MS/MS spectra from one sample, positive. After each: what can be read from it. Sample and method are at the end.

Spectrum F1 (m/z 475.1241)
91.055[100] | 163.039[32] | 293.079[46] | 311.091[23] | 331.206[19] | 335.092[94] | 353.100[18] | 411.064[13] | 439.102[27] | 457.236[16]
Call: Tentative composition C23H23O11+. A better scan would help confirm this. Retention time: 5.6 min.
Fragment ions: 335.092 C20H15O5+ loss of C3H8O6; 311.091 C18H15O5+ loss of C5H8O6; 163.039 C9H7O3+; 91.055 C7H7+

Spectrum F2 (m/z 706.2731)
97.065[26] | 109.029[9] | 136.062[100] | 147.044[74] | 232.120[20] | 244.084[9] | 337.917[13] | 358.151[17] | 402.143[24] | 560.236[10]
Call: By mass alone: 136.062 C5H6N5+, 97.065 C6H9O+. Retention time: 5.7 min.

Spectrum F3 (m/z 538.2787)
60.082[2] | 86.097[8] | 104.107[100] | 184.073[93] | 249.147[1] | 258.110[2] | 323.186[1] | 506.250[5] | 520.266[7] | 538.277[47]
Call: By mass alone: 104.107 C5H14NO+, 86.097 C5H12N+. Tentative formulas, best first: C31H40NO7+ 0.49. Retention time: 5.7 min.

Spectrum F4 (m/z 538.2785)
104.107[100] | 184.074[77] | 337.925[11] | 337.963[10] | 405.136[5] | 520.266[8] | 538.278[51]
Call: By mass alone: 104.107 C5H14NO+. Tentative formulas, best first: C29H41NNaO7+ 0.18. Retention time: 5.7 min.

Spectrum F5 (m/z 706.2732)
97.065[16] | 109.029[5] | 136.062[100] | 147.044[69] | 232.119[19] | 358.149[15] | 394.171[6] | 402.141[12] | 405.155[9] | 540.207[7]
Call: By mass alone: 136.062 C5H6N5+, 97.065 C6H9O+. Retention time: 5.8 min.

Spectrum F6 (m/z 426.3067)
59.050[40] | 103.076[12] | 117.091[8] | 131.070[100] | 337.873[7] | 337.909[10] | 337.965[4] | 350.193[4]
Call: Tentative composition C20H44NO8+. Retention time: 5.8 min.
Fragment ions: 131.070 C6H11O3+; 117.091 C6H13O2+; 103.076 C5H11O2+; 59.050 C3H7O+

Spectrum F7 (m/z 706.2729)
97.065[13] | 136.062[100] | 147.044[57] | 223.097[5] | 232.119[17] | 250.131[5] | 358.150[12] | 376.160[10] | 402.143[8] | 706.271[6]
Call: By mass alone: 136.062 C5H6N5+, 97.065 C6H9O+. Retention time: 5.8 min.

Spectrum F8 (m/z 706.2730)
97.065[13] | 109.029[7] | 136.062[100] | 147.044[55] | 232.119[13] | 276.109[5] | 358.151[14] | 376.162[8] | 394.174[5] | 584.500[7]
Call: By mass alone: 136.062 C5H6N5+, 109.029 C6H5O2+, 97.065 C6H9O+. Retention time: 5.8 min.

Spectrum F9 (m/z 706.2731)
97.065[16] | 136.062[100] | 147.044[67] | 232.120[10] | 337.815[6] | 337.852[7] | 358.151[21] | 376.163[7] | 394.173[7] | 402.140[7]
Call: By mass alone: 136.062 C5H6N5+, 97.065 C6H9O+. Retention time: 5.9 min.

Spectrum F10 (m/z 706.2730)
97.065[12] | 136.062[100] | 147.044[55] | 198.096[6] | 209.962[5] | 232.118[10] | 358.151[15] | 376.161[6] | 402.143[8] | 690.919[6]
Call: By mass alone: 136.062 C5H6N5+, 97.065 C6H9O+. Retention time: 5.9 min.

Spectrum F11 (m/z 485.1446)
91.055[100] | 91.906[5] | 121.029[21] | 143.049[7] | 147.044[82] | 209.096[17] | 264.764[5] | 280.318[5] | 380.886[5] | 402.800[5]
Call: Tentative composition C25H25O10+. This ion alone may not settle the call. Retention time: 6.0 min.
Fragment ions: 209.096 C15H13O+; 147.044 C9H7O2+; 143.049 C10H7O+; 121.029 C7H5O2+; 91.055 C7H7+

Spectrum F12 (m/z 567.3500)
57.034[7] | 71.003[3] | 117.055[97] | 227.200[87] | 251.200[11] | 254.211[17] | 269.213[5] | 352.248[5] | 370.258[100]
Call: By mass alone: 117.055 C5H9O3+. Retention time: 6.1 min.

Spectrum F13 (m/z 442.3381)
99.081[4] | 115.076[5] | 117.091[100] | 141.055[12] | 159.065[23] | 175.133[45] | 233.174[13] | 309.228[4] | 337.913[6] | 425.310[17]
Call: Likely PPG (7), CC(O)COC(C)COC(C)COC(C)COC(C)COC(C)COC(C)CO (C21H44O8, [M+NH4]+). Class: Organooxygen compounds. Retention time: 6.1 min.
Ranked candidates for C21H44O8 [M+NH4]+: PPG (7), CC(O)COC(C)COC(C)COC(C)COC(C)COC(C)COC(C)CO: 0.74; CC(O)COCC(C)OCC(C)OCC(C)OCC(C)OCC(C)OCC(C)O: 0.04; not listed: 0.22
Fragment ions: 175.133 C9H19O3+; 159.065 C7H11O4+; 141.055 C7H9O3+; 117.091 C6H13O2+; 115.076 C6H11O2+; 99.081 C6H11O+

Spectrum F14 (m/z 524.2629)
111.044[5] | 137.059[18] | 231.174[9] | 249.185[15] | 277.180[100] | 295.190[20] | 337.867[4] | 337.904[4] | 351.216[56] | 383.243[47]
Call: Tentative composition C23H43NO10P+. This ion alone may not settle the call. Retention time: 6.1 min.
Fragment ions: 383.243 C21H35O6+ loss of C2H8NO4P; 351.216 C20H31O5+ loss of C3H12NO5P; 295.190 C17H27O4+; 277.180 C17H25O3+; 249.185 C16H25O2+; 137.059 C8H9O2+; 111.044 C6H7O2+

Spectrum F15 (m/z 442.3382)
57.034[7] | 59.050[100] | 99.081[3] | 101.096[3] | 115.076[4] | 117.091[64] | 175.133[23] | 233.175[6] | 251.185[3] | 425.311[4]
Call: Likely PPG (7), CC(O)COC(C)COC(C)COC(C)COC(C)COC(C)COC(C)CO (C21H44O8, [M+NH4]+). Class: Organooxygen compounds. Retention time: 6.1 min.
Ranked candidates for C21H44O8 [M+NH4]+: PPG (7), CC(O)COC(C)COC(C)COC(C)COC(C)COC(C)COC(C)CO: 0.86; CC(O)COCC(C)OCC(C)OCC(C)OCC(C)OCC(C)OCC(C)O: 0.03; not listed: 0.11
Fragment ions: 425.311 C21H45O8+ loss of NH3; 233.175 C12H25O4+; 175.133 C9H19O3+; 117.091 C6H13O2+; 115.076 C6H11O2+; 59.050 C3H7O+; 57.034 C3H5O+

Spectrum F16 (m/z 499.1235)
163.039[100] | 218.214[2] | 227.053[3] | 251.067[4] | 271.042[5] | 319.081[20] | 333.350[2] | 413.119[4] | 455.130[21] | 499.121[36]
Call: Tentative composition C23H24NaO11+. Retention time: 6.1 min.
Fragment ions: 499.121 precursor; 319.081 C16H15O7+ loss of C7H9NaO4; 271.042 C9H12NaO8+; 163.039 C9H7O3+

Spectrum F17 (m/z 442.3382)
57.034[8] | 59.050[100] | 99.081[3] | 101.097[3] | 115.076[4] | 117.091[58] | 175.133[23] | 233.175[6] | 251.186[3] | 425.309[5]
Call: Likely PPG (7), CC(O)COC(C)COC(C)COC(C)COC(C)COC(C)COC(C)CO (C21H44O8, [M+NH4]+). Class: Organooxygen compounds. Retention time: 6.1 min.
Ranked candidates for C21H44O8 [M+NH4]+: PPG (7), CC(O)COC(C)COC(C)COC(C)COC(C)COC(C)COC(C)CO: 0.86; CC(O)COCC(C)OCC(C)OCC(C)OCC(C)OCC(C)OCC(C)O: 0.03; not listed: 0.11
Fragment ions: 233.175 C12H25O4+; 175.133 C9H19O3+; 117.091 C6H13O2+; 115.076 C6H11O2+; 59.050 C3H7O+; 57.034 C3H5O+

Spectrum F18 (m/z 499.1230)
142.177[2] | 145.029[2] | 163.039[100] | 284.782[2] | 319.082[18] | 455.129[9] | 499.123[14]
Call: Tentative composition C23H24NaO11+. Retention time: 6.1 min.
Fragment ions: 499.123 precursor; 319.082 C16H15O7+ loss of C7H9NaO4; 163.039 C9H7O3+

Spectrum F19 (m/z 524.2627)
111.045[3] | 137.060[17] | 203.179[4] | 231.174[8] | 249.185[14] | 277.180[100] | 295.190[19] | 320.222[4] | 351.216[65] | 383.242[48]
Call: Tentative composition C23H43NO10P+. This ion alone may not settle the call. Retention time: 6.1 min.
Fragment ions: 383.242 C21H35O6+ loss of C2H8NO4P; 351.216 C20H31O5+ loss of C3H12NO5P; 320.222 C19H30NO3+; 295.190 C17H27O4+; 277.180 C17H25O3+; 249.185 C16H25O2+; 231.174 C16H23O+; 137.060 C8H9O2+

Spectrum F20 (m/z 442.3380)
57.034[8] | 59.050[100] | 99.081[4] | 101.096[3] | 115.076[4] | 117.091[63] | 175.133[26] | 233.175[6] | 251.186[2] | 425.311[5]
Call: Likely PPG (7), CC(O)COC(C)COC(C)COC(C)COC(C)COC(C)COC(C)CO (C21H44O8, [M+NH4]+). Class: Organooxygen compounds. Retention time: 6.1 min.
Ranked candidates for C21H44O8 [M+NH4]+: PPG (7), CC(O)COC(C)COC(C)COC(C)COC(C)COC(C)COC(C)CO: 0.86; CC(O)COCC(C)OCC(C)OCC(C)OCC(C)OCC(C)OCC(C)O: 0.03; not listed: 0.11
Fragment ions: 425.311 C21H45O8+ loss of NH3; 233.175 C12H25O4+; 175.133 C9H19O3+; 117.091 C6H13O2+; 59.050 C3H7O+; 57.034 C3H5O+

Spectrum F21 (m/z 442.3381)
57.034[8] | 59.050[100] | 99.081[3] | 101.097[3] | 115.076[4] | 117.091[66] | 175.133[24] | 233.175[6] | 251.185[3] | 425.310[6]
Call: Likely PPG (7), CC(O)COC(C)COC(C)COC(C)COC(C)COC(C)COC(C)CO (C21H44O8, [M+NH4]+). Class: Organooxygen compounds. Retention time: 6.2 min.
Ranked candidates for C21H44O8 [M+NH4]+: PPG (7), CC(O)COC(C)COC(C)COC(C)COC(C)COC(C)COC(C)CO: 0.86; CC(O)COCC(C)OCC(C)OCC(C)OCC(C)OCC(C)OCC(C)O: 0.03; not listed: 0.11
Fragment ions: 233.175 C12H25O4+; 175.133 C9H19O3+; 117.091 C6H13O2+; 59.050 C3H7O+; 57.034 C3H5O+

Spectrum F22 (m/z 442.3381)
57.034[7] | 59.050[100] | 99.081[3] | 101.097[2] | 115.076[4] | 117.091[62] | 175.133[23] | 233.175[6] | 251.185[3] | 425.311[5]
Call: Likely PPG (7), CC(O)COC(C)COC(C)COC(C)COC(C)COC(C)COC(C)CO (C21H44O8, [M+NH4]+). Retention time: 6.2 min.
Ranked candidates for C21H44O8 [M+NH4]+: PPG (7), CC(O)COC(C)COC(C)COC(C)COC(C)COC(C)COC(C)CO: 0.86; CC(O)COCC(C)OCC(C)OCC(C)OCC(C)OCC(C)OCC(C)O: 0.03; not listed: 0.11
Fragment ions: 425.311 C21H45O8+ loss of NH3; 233.175 C12H25O4+; 175.133 C9H19O3+; 117.091 C6H13O2+; 115.076 C6H11O2+; 59.050 C3H7O+; 57.034 C3H5O+

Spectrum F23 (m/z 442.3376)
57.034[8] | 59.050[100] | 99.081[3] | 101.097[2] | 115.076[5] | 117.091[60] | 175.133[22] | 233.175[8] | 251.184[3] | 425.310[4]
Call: Likely PPG (7), CC(O)COC(C)COC(C)COC(C)COC(C)COC(C)COC(C)CO (C21H44O8, [M+NH4]+). Class: Organooxygen compounds. Retention time: 6.2 min.
Ranked candidates for C21H44O8 [M+NH4]+: PPG (7), CC(O)COC(C)COC(C)COC(C)COC(C)COC(C)COC(C)CO: 0.86; CC(O)COCC(C)OCC(C)OCC(C)OCC(C)OCC(C)OCC(C)O: 0.03; not listed: 0.11
Fragment ions: 233.175 C12H25O4+; 175.133 C9H19O3+; 117.091 C6H13O2+; 115.076 C6H11O2+; 59.050 C3H7O+; 57.034 C3H5O+

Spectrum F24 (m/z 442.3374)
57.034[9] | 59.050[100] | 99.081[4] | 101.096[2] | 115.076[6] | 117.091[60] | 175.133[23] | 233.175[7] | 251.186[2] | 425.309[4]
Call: Likely PPG (7), CC(O)COC(C)COC(C)COC(C)COC(C)COC(C)COC(C)CO (C21H44O8, [M+NH4]+). Class: Organooxygen compounds. Retention time: 6.2 min.
Ranked candidates for C21H44O8 [M+NH4]+: PPG (7), CC(O)COC(C)COC(C)COC(C)COC(C)COC(C)COC(C)CO: 0.86; CC(O)COCC(C)OCC(C)OCC(C)OCC(C)OCC(C)OCC(C)O: 0.03; not listed: 0.11
Fragment ions: 233.175 C12H25O4+; 175.133 C9H19O3+; 117.091 C6H13O2+; 115.076 C6H11O2+; 99.081 C6H11O+; 59.050 C3H7O+; 57.034 C3H5O+

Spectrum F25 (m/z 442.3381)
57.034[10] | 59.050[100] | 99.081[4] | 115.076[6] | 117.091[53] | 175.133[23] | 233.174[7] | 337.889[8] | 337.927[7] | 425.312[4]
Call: Likely PPG (7), CC(O)COC(C)COC(C)COC(C)COC(C)COC(C)COC(C)CO (C21H44O8, [M+NH4]+). Retention time: 6.3 min.
Ranked candidates for C21H44O8 [M+NH4]+: PPG (7), CC(O)COC(C)COC(C)COC(C)COC(C)COC(C)COC(C)CO: 0.86; CC(O)COCC(C)OCC(C)OCC(C)OCC(C)OCC(C)OCC(C)O: 0.03; not listed: 0.11
Fragment ions: 425.312 C21H45O8+ loss of NH3; 233.174 C12H25O4+; 175.133 C9H19O3+; 117.091 C6H13O2+; 115.076 C6H11O2+; 59.050 C3H7O+; 57.034 C3H5O+

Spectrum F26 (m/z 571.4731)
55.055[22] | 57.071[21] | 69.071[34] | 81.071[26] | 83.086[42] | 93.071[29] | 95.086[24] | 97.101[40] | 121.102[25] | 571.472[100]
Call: Tentative composition C37H63O4+. Retention time: 6.4 min.
Fragment ions: 571.472 precursor; 121.102 C9H13+; 97.101 C7H13+; 95.086 C7H11+; 93.071 C7H9+; 83.086 C6H11+; 81.071 C6H9+; 69.071 C5H9+; 57.071 C4H9+; 55.055 C4H7+

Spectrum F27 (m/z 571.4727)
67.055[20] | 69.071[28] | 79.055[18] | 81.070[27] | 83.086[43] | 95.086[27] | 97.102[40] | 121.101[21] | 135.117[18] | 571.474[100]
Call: Tentative composition C37H63O4+. Retention time: 6.5 min.
Fragment ions: 571.474 precursor; 135.117 C10H15+; 121.101 C9H13+; 97.102 C7H13+; 95.086 C7H11+; 83.086 C6H11+; 81.070 C6H9+; 79.055 C6H7+; 69.071 C5H9+; 67.055 C5H7+

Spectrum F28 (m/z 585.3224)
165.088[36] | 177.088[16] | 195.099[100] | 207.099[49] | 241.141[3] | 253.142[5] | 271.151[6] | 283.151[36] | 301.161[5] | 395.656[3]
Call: No confident match or formula. Retention time: 6.5 min.

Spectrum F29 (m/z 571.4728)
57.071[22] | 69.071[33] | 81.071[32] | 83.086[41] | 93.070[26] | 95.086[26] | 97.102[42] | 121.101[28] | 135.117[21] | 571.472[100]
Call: Tentative composition C37H63O4+. Retention time: 6.5 min.
Fragment ions: 571.472 precursor; 135.117 C10H15+; 121.101 C9H13+; 97.102 C7H13+; 95.086 C7H11+; 93.070 C7H9+; 83.086 C6H11+; 81.071 C6H9+; 69.071 C5H9+; 57.071 C4H9+

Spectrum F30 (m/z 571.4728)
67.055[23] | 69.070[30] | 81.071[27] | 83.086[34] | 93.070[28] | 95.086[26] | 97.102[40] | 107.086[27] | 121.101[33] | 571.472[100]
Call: Tentative composition C37H63O4+. Retention time: 6.5 min.
Fragment ions: 571.472 precursor; 121.101 C9H13+; 107.086 C8H11+; 97.102 C7H13+; 95.086 C7H11+; 93.070 C7H9+; 83.086 C6H11+; 81.071 C6H9+; 69.070 C5H9+; 67.055 C5H7+

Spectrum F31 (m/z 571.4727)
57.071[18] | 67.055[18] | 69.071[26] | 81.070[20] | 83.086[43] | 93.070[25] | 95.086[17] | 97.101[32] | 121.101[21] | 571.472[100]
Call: Tentative composition C37H63O4+. Retention time: 6.5 min.
Fragment ions: 571.472 precursor; 121.101 C9H13+; 97.101 C7H13+; 95.086 C7H11+; 93.070 C7H9+; 83.086 C6H11+; 81.070 C6H9+; 69.071 C5H9+; 67.055 C5H7+; 57.071 C4H9+

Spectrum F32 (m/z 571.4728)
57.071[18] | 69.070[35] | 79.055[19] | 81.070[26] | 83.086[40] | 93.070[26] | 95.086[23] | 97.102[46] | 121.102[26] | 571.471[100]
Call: Tentative composition C37H63O4+. Retention time: 6.5 min.
Fragment ions: 571.471 precursor; 121.102 C9H13+; 97.102 C7H13+; 95.086 C7H11+; 93.070 C7H9+; 83.086 C6H11+; 81.070 C6H9+; 79.055 C6H7+; 69.070 C5H9+; 57.071 C4H9+

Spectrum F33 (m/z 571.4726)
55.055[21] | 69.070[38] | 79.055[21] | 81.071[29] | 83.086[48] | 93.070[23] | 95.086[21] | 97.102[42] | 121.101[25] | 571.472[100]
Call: Tentative composition C37H63O4+. Retention time: 6.5 min.
Fragment ions: 571.472 precursor; 121.101 C9H13+; 97.102 C7H13+; 95.086 C7H11+; 93.070 C7H9+; 83.086 C6H11+; 81.071 C6H9+; 79.055 C6H7+; 69.070 C5H9+; 55.055 C4H7+

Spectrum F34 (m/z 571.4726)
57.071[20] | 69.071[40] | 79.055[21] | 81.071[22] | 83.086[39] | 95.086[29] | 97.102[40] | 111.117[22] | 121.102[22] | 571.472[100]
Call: Tentative composition C37H63O4+. Retention time: 6.6 min.
Fragment ions: 571.472 precursor; 121.102 C9H13+; 111.117 C8H15+; 97.102 C7H13+; 95.086 C7H11+; 83.086 C6H11+; 81.071 C6H9+; 79.055 C6H7+; 69.071 C5H9+; 57.071 C4H9+

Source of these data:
Organism or sample type: Prunus africana
Acquired on: Orbitrap Fusion
Sample: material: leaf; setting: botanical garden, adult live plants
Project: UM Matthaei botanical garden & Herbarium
